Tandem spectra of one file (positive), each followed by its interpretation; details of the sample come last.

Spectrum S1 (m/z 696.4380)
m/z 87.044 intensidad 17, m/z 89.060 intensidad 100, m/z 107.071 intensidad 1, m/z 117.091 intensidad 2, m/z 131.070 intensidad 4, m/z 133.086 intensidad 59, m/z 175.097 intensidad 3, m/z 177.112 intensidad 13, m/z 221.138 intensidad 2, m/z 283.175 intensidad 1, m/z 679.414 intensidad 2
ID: Likely HO-PEG15-OH, OCCOCCOCCOCCOCCOCCOCCOCCOCCOCCOCCOCCOCCOCCOCCO (C30H62O16, [M+NH4]+). Class: Organooxygen compounds. Observed at 4.9 min.
Chance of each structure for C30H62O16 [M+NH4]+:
HO-PEG15-OH, OCCOCCOCCOCCOCCOCCOCCOCCOCCOCCOCCOCCOCCOCCOCCO 89%
something else 11%
Peaks:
177.112 C8H17O4+ (piece *CCOCCOCCOCCO)
133.086 C6H13O3+ (piece *CCOCCOCCO)
131.070 C6H11O3+
89.060 C4H9O2+ (piece *CCOCCO)
87.044 C4H7O2+

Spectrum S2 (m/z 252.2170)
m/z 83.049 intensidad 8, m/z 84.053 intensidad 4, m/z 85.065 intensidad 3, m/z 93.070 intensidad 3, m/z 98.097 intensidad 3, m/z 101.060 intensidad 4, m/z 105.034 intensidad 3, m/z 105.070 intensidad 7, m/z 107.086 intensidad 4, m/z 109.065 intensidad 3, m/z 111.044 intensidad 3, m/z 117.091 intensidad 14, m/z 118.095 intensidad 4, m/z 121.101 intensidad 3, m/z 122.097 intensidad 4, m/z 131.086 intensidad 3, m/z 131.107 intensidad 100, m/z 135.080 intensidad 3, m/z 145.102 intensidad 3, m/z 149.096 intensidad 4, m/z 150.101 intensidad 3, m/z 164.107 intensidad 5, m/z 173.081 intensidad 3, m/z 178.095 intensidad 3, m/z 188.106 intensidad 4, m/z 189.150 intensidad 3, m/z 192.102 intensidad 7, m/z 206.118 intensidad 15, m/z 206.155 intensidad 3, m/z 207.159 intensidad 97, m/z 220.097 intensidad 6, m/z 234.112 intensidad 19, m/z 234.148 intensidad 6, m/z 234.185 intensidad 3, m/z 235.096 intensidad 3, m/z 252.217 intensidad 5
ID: C12H30NO4+; most likely C12H26O4 as [M+NH4]+. No structure assigned. Class: Organooxygen compounds. Observed at 4.8 min.
Peaks:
252.217 C12H30NO4+ (precursor)
207.159 C10H23O4+ (loss of C2H7N)
131.107 C7H15O2+
117.091 C6H13O2+
105.070 C8H9+
83.049 C5H7O+

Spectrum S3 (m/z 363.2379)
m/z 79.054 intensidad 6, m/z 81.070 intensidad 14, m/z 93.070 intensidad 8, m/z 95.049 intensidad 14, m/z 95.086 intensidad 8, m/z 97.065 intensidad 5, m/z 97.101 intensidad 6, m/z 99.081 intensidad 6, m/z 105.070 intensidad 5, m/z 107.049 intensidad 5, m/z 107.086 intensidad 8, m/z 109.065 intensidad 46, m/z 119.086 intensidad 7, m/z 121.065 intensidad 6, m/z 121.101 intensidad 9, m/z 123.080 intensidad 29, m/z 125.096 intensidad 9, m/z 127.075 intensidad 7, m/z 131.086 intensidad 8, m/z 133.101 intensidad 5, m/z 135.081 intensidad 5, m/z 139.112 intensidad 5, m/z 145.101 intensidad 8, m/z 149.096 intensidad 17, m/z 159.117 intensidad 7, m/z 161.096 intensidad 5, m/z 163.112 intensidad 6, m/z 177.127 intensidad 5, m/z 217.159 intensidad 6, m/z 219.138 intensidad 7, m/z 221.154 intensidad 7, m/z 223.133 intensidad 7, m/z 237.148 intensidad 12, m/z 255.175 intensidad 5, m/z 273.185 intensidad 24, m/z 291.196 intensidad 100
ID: C18H35O7+; most likely C18H34O7 as [M+H]+. No structure assigned. Observed at 4.8 min.
Peaks:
291.196 C18H27O3+ (loss of H8O4)
273.185 C18H25O2+ (loss of H10O5)
217.159 C15H21O+
177.127 C12H17O+
163.112 C11H15O+
161.096 C11H13O+
159.117 C12H15+
149.096 C10H13O+
145.101 C11H13+
139.112 C9H15O+
135.081 C9H11O+
133.101 C10H13+
131.086 C10H11+
127.075 C7H11O2+
125.096 C8H13O+
123.080 C8H11O+
121.101 C9H13+
121.065 C8H9O+
119.086 C9H11+
109.065 C7H9O+
107.086 C8H11+
107.049 C7H7O+
105.070 C8H9+
99.081 C6H11O+
97.101 C7H13+
97.065 C6H9O+
95.086 C7H11+
95.049 C6H7O+
93.070 C7H9+
81.070 C6H9+
79.054 C6H7+

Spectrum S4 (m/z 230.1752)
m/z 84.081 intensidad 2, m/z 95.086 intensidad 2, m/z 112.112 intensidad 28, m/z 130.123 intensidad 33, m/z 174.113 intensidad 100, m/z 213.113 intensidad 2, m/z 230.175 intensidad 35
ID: Likely Icaridin, CCC(C)OC(=O)N1CCCCC1CCO (C12H23NO3, [M+H]+). Observed at 4.7 min.
Chance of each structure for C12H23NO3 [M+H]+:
Icaridin, CCC(C)OC(=O)N1CCCCC1CCO 81%
something else 19%
Peaks:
230.175 C12H24NO3+ (precursor)
174.113 C8H16NO3+ (piece *OC(=O)N1CCCCC1CCO)
130.123 C7H16NO+ (piece *N1CCCCC1CCO)
112.112 C7H14N+

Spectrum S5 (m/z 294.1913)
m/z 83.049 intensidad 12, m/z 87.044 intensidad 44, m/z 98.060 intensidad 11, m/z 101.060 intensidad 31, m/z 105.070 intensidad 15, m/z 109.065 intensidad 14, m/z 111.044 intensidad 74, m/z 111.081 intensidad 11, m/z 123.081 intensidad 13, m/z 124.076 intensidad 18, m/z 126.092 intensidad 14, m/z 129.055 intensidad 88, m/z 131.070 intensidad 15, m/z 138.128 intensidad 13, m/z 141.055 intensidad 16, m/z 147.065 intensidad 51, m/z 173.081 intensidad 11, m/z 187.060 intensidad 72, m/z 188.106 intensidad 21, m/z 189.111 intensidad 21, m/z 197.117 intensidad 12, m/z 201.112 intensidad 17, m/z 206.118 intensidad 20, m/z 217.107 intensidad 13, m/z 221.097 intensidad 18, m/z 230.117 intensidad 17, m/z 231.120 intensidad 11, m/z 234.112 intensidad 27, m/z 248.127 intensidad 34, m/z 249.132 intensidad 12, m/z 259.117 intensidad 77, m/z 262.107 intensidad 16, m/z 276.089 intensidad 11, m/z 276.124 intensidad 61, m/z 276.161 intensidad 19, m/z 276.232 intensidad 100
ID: C13H28NO6+; most likely C13H24O6 as [M+NH4]+. No structure assigned. A better scan would help confirm this. Observed at 4.9 min.
Peaks:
217.107 C10H17O5+ (loss of C3H11NO)
206.118 C12H16NO2+ (loss of CH12O4)
201.112 C10H17O4+ (loss of C3H11NO2)
197.117 C11H17O3+ (loss of C2H11NO3)
141.055 C7H9O3+
131.070 C6H11O3+
123.081 C8H11O+
111.081 C7H11O+
111.044 C6H7O2+
109.065 C7H9O+
105.070 C8H9+
101.060 C5H9O2+
87.044 C4H7O2+
83.049 C5H7O+

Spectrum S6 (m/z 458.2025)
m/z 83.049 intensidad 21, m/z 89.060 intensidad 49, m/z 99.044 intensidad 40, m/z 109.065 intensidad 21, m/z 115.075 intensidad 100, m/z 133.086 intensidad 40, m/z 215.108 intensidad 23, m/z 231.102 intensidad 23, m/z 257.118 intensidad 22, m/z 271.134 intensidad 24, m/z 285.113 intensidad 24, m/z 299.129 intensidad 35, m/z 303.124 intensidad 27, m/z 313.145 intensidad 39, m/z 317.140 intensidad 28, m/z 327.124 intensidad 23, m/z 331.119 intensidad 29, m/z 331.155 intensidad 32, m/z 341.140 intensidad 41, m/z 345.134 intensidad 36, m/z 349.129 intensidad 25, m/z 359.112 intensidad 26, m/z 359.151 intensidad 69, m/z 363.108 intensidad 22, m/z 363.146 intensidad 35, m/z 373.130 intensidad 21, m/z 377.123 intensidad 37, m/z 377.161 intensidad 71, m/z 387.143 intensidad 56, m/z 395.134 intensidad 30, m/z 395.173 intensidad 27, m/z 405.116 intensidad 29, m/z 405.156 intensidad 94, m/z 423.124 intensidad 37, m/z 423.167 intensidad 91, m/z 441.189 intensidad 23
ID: C21H32NO10+; most likely C21H28O10 as [M+NH4]+. No structure assigned. Observed at 4.8 min.

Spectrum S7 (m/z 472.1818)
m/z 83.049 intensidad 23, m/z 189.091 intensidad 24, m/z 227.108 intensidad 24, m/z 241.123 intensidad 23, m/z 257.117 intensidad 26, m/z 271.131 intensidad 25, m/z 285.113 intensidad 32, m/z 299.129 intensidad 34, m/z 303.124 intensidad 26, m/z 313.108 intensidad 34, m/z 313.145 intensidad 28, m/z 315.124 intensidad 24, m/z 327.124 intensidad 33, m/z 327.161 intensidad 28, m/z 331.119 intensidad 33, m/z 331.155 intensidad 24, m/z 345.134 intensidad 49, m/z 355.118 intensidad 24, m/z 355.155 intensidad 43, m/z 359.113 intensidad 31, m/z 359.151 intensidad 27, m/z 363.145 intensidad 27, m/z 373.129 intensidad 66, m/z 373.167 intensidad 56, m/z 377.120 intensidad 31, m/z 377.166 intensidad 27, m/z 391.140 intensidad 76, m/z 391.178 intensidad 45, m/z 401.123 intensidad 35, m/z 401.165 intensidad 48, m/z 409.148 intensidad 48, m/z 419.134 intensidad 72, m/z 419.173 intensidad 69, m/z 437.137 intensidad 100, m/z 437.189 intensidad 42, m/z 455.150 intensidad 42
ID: C21H30NO11+; most likely C21H26O11 as [M+NH4]+. No structure assigned. Observed at 4.7 min.

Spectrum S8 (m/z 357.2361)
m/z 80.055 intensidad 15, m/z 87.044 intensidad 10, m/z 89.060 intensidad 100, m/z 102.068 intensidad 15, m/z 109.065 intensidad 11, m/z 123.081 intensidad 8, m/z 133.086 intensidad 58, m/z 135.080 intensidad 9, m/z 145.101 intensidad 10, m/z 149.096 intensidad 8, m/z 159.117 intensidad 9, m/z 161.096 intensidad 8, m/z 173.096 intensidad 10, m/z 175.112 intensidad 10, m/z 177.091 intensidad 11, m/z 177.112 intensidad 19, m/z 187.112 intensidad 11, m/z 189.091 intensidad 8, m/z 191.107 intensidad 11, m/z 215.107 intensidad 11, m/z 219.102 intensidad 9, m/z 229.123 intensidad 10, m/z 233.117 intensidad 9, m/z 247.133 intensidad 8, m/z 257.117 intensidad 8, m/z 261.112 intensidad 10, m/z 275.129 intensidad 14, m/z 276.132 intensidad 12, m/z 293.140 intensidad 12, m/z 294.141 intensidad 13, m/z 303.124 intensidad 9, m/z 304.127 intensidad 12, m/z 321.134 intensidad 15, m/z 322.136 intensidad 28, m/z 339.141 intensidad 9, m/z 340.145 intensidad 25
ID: Low-mass fragments fit 159.117 C12H15+, 149.096 C10H13O+, 145.101 C11H13+, 135.080 C9H11O+, 133.086 C6H13O3+, 123.081 C8H11O+, 109.065 C7H9O+, 89.060 C4H9O2+, 87.044 C4H7O2+. Commonly read as 133.086 (polyethylene glycol unit), 89.060 (polyethylene glycol unit), though other structures fit. Observed at 5.0 min.

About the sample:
Source given for the study: environmental samples
MS platform: Q Exactive
Study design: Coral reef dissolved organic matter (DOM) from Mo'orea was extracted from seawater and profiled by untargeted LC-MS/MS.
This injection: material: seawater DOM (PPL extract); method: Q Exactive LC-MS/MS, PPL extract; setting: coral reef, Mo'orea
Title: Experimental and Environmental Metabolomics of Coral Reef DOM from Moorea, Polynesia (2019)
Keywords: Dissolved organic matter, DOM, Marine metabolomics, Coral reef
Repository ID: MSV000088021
